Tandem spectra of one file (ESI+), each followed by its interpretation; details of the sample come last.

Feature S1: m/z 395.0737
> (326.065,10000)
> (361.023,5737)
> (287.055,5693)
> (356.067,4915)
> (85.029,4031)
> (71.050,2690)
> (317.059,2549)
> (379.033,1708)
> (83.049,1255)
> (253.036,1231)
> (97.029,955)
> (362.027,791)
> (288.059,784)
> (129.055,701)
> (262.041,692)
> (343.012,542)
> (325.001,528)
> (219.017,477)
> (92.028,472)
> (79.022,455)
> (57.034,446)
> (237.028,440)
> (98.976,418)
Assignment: By mass alone: 129.055 C6H9O3+, 97.029 C5H5O2+, 85.029 C4H5O2+, 83.049 C5H7O+.

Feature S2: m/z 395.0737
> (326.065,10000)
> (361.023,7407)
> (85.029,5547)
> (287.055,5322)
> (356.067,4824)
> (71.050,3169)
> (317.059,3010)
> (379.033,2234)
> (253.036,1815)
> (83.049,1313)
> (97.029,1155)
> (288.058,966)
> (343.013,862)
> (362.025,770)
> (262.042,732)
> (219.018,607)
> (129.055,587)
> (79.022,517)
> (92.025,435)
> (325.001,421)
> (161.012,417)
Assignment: By mass alone: 129.055 C6H9O3+, 97.029 C5H5O2+, 85.029 C4H5O2+, 83.049 C5H7O+.

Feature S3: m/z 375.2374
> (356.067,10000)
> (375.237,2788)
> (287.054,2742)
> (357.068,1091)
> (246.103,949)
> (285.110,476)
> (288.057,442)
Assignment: The ion is C19H35O7+. A better scan would help confirm this. Much of the strong signal is not assigned to this ion.

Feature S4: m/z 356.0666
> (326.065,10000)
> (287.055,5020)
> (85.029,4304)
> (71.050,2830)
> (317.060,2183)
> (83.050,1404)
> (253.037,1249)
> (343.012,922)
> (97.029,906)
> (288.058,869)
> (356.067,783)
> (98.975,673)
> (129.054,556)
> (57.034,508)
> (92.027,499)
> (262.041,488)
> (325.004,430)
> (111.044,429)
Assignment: By mass alone: 129.054 C6H9O3+, 97.029 C5H5O2+, 85.029 C4H5O2+, 83.050 C5H7O+.

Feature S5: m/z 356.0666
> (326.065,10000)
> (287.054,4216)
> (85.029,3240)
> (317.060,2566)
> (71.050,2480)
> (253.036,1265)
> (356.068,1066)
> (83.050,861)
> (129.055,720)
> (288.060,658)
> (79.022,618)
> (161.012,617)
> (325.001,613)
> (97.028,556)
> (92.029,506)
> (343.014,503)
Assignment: By mass alone: 129.055 C6H9O3+, 97.028 C5H5O2+, 85.029 C4H5O2+, 83.050 C5H7O+.

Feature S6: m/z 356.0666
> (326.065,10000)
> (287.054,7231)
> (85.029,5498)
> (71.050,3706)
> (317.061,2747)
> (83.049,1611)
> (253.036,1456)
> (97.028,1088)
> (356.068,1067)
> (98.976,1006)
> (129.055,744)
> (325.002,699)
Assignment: By mass alone: 129.055 C6H9O3+, 97.028 C5H5O2+, 85.029 C4H5O2+, 83.049 C5H7O+.

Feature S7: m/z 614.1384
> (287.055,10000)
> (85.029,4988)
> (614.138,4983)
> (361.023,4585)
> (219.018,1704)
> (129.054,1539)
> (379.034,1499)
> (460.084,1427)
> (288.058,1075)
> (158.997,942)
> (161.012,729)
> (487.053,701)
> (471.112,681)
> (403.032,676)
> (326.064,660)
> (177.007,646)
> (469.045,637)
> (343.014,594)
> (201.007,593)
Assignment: By mass alone: 129.054 C6H9O3+, 85.029 C4H5O2+.

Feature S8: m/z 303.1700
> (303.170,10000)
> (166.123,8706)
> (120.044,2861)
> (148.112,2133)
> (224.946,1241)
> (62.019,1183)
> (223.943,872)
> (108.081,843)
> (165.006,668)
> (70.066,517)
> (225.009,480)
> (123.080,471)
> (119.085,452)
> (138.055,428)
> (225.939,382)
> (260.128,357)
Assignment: Candidate ion formulas, none certain: C17H23N2O3+ (64% of fragment height). If right, neutral C17H22N2O3, [M+H]+. If C17H23N2O3+: assigned ions: 260.128 C15H18NO3+, 166.123 C10H16NO+, 148.112 C10H14N+, 138.055 C7H8NO2+, 123.080 C8H11O+, 120.044 C7H6NO+, 119.085 C9H11+, 108.081 C7H10N+, 70.066 C4H8N+.

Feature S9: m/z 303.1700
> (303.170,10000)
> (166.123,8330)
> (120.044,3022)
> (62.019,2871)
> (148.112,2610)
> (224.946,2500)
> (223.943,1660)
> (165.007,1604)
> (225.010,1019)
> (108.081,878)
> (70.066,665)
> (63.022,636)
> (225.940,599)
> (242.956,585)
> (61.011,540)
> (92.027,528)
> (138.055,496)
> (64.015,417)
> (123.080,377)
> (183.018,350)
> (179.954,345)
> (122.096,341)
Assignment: By mass alone: 166.123 C10H16NO+, 148.112 C10H14N+, 138.055 C7H8NO2+, 108.081 C7H10N+, 70.066 C4H8N+.

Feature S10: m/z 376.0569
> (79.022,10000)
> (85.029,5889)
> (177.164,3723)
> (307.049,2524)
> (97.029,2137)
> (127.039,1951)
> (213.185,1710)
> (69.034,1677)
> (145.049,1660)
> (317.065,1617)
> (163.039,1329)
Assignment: By mass alone: 145.049 C6H9O4+, 127.039 C6H7O3+, 97.029 C5H5O2+, 85.029 C4H5O2+, 69.034 C4H5O+.

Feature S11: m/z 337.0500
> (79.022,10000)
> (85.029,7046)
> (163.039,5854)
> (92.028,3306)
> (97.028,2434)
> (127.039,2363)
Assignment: By mass alone: 127.039 C6H7O3+, 97.028 C5H5O2+, 85.029 C4H5O2+. Candidate ion formulas, none certain: C12H18O7PS+ (86% of fragment height); C17H14NaO4S+ (86% of fragment height).

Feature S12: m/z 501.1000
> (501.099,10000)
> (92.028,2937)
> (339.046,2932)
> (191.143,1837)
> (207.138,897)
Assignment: The ion is C22H22NaO12+.

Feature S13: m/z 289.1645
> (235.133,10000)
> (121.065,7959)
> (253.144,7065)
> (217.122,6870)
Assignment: Ion C14H25O6+, likely [M+H]+ of C14H24O6; structure open. Estimated probability 0.78.
Annotated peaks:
- 121.065 C8H9O+ (C6H16O5 lost)
- 217.122 C14H17O2+ (H8O4 lost)
- 235.133 C14H19O3+ (3 H2O lost)
- 253.144 C14H21O4+ (2 H2O lost)

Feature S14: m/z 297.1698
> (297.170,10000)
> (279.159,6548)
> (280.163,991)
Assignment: Best ion formula, uncertain: C16H25O5+. Estimated probability 0.81.
Annotated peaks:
- 279.159 C16H23O4+ (H2O lost)
- 297.170 C16H25O5+ (precursor)

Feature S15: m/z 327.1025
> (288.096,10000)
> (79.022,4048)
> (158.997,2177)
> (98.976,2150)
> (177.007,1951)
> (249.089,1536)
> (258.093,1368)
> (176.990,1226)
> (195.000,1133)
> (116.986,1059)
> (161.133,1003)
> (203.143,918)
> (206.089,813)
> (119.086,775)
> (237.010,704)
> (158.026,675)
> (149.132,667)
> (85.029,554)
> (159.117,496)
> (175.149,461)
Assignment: By mass alone: 161.133 C12H17+, 149.132 C11H17+, 119.086 C9H11+, 85.029 C4H5O2+.

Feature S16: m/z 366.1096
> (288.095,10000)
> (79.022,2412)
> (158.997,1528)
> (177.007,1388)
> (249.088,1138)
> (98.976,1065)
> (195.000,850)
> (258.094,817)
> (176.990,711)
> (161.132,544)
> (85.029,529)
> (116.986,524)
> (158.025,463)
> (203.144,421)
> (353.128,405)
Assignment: By mass alone: 161.132 C12H17+, 85.029 C4H5O2+.
